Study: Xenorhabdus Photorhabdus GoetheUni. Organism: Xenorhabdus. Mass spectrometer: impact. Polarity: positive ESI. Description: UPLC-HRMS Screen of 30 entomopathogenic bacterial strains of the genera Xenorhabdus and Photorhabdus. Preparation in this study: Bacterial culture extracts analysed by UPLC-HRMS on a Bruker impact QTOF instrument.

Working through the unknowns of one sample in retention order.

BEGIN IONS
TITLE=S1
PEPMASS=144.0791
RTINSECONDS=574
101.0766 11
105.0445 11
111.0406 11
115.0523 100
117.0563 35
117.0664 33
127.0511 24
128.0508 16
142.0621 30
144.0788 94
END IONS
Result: Neutral losses: NH3 to 127.0511, HCN to 117.0664. Fragments with one fitting formula: 115.0523 C9H7+. Formula: undetermined. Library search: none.

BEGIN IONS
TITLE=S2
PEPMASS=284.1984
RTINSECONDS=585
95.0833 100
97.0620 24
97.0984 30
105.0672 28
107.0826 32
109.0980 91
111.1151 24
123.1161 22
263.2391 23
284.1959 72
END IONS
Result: Best ion formula, uncertain: C17H27NNaO+. Another ion of the same compound would help confirm this.

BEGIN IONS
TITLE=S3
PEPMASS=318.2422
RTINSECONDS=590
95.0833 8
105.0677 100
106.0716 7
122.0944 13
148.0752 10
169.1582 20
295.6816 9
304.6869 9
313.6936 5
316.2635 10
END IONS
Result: Ion C20H32NO2+, likely [M+H]+ of C20H31NO2; structure open. Some main peaks are unassigned, so the spectrum may be mixed.

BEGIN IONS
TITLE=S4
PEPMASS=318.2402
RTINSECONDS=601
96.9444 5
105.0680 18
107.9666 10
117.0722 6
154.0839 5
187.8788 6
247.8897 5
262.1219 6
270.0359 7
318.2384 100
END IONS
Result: Best ion formula, uncertain: C20H32NO2+. This scan alone may not settle the call.

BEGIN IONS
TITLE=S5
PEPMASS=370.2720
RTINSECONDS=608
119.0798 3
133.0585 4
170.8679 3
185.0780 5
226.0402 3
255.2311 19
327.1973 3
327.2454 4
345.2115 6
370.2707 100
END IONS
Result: Fragments with one fitting formula: 119.0798 C4H11N2O2+. Formula: undetermined. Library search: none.

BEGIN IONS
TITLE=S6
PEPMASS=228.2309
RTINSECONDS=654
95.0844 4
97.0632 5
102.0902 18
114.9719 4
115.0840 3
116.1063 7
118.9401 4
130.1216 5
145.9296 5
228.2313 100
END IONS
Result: Best ion formula, uncertain: C14H30NO+.
Peaks:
  95.0844 = C7H11+
  97.0632 = C6H9O+
  102.0902 = C5H12NO+
  116.1063 = C6H14NO+
  130.1216 = C7H16NO+ (C7H14 lost)
  228.2313 = C14H30NO+ (precursor)
Candidates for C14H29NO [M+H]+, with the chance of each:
  Tetradecanamide, CCCCCCCCCCCCCC(N)=O (0.27)
  not listed (0.73)

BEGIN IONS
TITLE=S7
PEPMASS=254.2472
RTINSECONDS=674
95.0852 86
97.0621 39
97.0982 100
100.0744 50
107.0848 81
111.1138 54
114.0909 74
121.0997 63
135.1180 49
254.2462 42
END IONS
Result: Composition C16H32NO+; not identified further.

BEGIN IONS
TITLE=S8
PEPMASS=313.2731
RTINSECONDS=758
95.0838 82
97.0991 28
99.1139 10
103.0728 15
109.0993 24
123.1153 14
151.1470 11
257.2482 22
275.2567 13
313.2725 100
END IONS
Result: Best ion formula, uncertain: C19H37O3+. This scan alone may not settle the call.
Peaks:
  95.0838 = C7H11+
  109.0993 = C8H13+
  123.1153 = C9H15+
  151.1470 = C11H19+
  275.2567 = C16H35O3+ (C3H2 lost)
  313.2725 = C19H37O3+ (precursor)
